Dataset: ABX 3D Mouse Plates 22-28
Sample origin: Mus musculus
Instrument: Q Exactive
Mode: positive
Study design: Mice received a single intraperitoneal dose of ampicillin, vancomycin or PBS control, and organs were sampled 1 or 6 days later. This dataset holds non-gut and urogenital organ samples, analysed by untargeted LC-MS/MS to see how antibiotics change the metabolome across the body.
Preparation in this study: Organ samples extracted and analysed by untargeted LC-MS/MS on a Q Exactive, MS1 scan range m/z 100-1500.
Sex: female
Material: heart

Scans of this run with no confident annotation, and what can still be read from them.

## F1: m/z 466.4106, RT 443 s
71.0859 44 C5H11+
86.0966 44
89.0598 999
90.0631 56
133.0858 467
134.0890 45
151.0960 32
177.1126 40
184.0732 52
239.1490 515 C10H23O6+
303.8683 35
313.7123 41
393.2854 42
Best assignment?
C25H56NO6+; most likely C25H52O6 as [M+NH4]+. No structure assigned. Estimated probability 0.87.
Candidates for C25H52O6 [M+NH4]+, with the chance of each: 0.29 CCCCCCCCCCCCCCCOCCOCCOCCOCCOCCO; 0.06 CCCCCCCCCCCCCC(C)OCCOCCOCCOCCOCCO (in silico); 0.65 none of these

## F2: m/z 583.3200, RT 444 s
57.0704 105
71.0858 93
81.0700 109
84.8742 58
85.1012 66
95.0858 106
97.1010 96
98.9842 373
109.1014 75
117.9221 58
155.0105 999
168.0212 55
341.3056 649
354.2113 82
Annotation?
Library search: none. No confident formula. Fragments with one fitting formula: 109.1014 C8H13+, 97.1010 C7H13+, 95.0858 C7H11+, 85.1012 C6H13+, 81.0700 C6H9+, 71.0858 C5H11+, 57.0704 C4H9+.

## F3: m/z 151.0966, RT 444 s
67.0549 104 C5H7+ loss of CH8O4
69.0454 43
78.9996 31
81.0703 97
83.0608 56
87.0045 28
88.0043 415
89.0598 999 C4H9O2+ loss of C2H6O2
95.0859 104
97.0101 60
109.0766 118
110.0602 34
110.0720 110
110.0842 39
123.9389 25
128.0199 50
133.0765 27
133.0857 33
133.9757 33
134.0721 113
146.9746 31
151.0984 155
Identity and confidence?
Likely Triethylene glycol, OCCOCCOCCO (C6H14O4, [M+H]+). Likely class: Organooxygen compounds. Estimated probability 0.81.
Candidates for C6H14O4 [M+H]+, with the chance of each: 0.81 Triethylene glycol, OCCOCCOCCO; 0.19 none of these

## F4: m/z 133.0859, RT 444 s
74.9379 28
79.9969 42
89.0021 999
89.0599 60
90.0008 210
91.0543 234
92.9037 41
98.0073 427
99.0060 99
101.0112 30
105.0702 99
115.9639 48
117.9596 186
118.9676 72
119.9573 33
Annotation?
The ion is C6H13O3+. May be an in-source fragment. Some main peaks are unassigned, so the spectrum may be mixed.

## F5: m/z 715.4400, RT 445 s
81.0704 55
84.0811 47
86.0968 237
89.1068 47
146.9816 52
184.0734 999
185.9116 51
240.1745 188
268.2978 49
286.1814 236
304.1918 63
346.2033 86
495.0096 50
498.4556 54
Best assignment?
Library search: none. No confident formula. Fragments with one fitting formula: 86.0968 C5H12N+, 81.0704 C6H9+.

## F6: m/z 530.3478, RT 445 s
57.0705 54 C4H9+
81.0704 28
85.0649 107 C5H9O+
91.0544 67 C7H7+
109.0654 28
111.0807 61 C7H11O+
127.0756 50 C7H11O2+
133.1013 999 C10H13+
134.1047 54
147.0809 39
149.0963 224 C10H13O+
153.0912 87 C9H13O2+
171.1017 183 C9H15O3+
189.1124 170 C9H17O4+
264.2688 158 C18H34N+
Which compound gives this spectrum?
C31H48NO6+; most likely C31H44O6 as [M+NH4]+. No structure assigned. Likely class: Benzene and substituted derivatives. Estimated probability 0.89.

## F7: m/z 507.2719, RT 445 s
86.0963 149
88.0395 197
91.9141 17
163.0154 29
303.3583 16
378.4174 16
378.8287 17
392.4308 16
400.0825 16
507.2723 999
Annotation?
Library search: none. No confident formula. Fragments with one fitting formula: 88.0395 C3H6NO2+, 86.0963 C5H12N+. Possible markers: 86.0963 (leucine or isoleucine immonium).

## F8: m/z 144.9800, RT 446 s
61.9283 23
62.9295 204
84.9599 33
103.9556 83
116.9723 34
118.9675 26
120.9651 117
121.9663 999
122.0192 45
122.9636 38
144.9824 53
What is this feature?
Reads as inorganic or metal-containing ion. Estimated probability 0.80.

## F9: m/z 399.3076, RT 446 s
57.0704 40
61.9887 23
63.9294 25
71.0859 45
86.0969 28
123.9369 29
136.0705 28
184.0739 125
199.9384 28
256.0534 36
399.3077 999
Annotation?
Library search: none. No confident formula. Fragments with one fitting formula: 86.0969 C5H12N+, 71.0859 C5H11+, 57.0704 C4H9+.

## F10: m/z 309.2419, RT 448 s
67.0548 235 C5H7+
69.0705 56 C5H9+
71.0859 523 C5H11+
79.0545 211 C6H7+
81.0701 516 C6H9+
83.0861 45 C6H11+
88.0234 48
93.0701 430 C7H9+
95.0859 348 C7H11+
97.0649 101 C6H9O+
99.0806 448 C6H11O+
105.0698 83 C8H9+
107.0492 65 C7H7O+
107.0860 310 C8H11+
109.1012 96 C8H13+
119.0858 61 C9H11+
121.1017 247 C9H13+
135.1172 270 C10H15+
141.0912 72 C8H13O2+
151.1128 229 C10H15O+
161.1331 117 C12H17+
179.1431 999 C12H19O+
244.9830 233
277.2176 358
Which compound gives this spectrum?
A weak lead: FA 18:3;O methyl ester, C19H32O3, [M+H]+. Estimated probability 0.64.

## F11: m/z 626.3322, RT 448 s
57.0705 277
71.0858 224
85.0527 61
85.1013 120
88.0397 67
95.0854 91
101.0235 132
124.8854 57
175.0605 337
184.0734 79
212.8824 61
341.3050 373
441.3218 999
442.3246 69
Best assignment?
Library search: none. Formula candidates: C35H48NO9+ (92% of fragment height). Assuming C35H48NO9+: fragments: 341.3050 C21H41O3+, 175.0605 C7H11O5+, 101.0235 C4H5O3+, 95.0854 C7H11+, 88.0397 C3H6NO2+, 85.1013 C6H13+, 71.0858 C5H11+, 57.0705 C4H9+.

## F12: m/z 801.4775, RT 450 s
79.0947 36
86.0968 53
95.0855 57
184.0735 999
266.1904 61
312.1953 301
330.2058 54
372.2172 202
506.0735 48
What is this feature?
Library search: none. No confident formula. Fragments with one fitting formula: 95.0855 C7H11+, 86.0968 C5H12N+.

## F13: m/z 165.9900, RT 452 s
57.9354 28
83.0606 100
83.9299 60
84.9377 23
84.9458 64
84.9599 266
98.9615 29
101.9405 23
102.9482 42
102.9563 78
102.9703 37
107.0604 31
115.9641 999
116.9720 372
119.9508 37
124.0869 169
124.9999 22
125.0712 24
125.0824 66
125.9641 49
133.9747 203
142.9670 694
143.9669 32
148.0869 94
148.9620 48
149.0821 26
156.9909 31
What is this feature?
Reads as inorganic or metal-containing ion. Estimated probability 0.80.

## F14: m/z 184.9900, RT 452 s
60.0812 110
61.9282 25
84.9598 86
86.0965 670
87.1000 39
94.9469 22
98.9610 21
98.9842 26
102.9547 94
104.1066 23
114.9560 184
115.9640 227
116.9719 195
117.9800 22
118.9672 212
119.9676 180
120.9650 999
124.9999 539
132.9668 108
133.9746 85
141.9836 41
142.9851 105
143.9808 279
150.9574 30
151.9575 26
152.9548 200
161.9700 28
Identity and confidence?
Reads as inorganic or metal-containing ion. Estimated probability 0.80.

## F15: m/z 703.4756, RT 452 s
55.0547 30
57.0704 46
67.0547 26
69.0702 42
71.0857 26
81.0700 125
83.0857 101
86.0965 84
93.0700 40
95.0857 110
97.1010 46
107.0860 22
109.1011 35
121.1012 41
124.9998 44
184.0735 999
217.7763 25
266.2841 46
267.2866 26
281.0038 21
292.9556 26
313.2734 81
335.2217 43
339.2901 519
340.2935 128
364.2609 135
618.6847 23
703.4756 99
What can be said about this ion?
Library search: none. No confident formula. Fragments with one fitting formula: 95.0857 C7H11+, 86.0965 C5H12N+, 83.0857 C6H11+, 81.0700 C6H9+.

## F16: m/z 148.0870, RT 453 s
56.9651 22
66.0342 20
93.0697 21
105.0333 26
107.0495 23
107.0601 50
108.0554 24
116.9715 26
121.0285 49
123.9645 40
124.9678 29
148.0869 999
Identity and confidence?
The ion is C8H10N3+.

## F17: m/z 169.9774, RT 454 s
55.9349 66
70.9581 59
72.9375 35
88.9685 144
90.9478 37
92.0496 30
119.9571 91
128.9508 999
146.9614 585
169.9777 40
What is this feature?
Reads as inorganic or metal-containing ion. Estimated probability 0.80.

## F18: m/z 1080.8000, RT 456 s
57.0340 147 C3H5O+
59.0496 999 C3H7O+
80.0867 24
115.0754 52 C6H11O2+
117.0909 254 C6H13O2+
130.1084 32
155.8510 26
157.1214 29
175.1325 66 C9H19O3+
198.7915 28
390.8580 33
460.9353 35
583.8958 38
Identity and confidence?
[M+NH4]+ of C54H110O19; best candidate, uncertain: CC(O)COC(C)COC(C)COC(C)COC(C)COC(C)COC(C)COC(C)COC(C)COC(C)COC(C)COC(C)COC(C)COC(C)COC(C)COC(C)COC(C)COC(C)CO. Likely class: Organooxygen compounds. Estimated probability 0.55.
Candidates for C54H110O19 [M+NH4]+, with the chance of each: 0.55 CC(O)COC(C)COC(C)COC(C)COC(C)COC(C)COC(C)COC(C)COC(C)COC(C)COC(C)COC(C)COC(C)COC(C)COC(C)COC(C)COC(C)COC(C)CO; 0.45 none of these

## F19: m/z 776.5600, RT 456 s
67.0547 27
81.0702 63 C6H9+
86.0969 151 C5H12N+
89.9062 30
91.0548 72 C7H7+
93.0699 35
110.9232 28
117.0702 34
124.9999 46 C2H6O4P+
131.0866 27
184.0733 999 C5H15NO4P+
185.0778 50
385.2727 221
392.2939 71
612.7710 37
Identity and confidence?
Ion formula probably C45H79NO7P+. Likely class: Glycerophospholipids. Estimated probability 0.85.
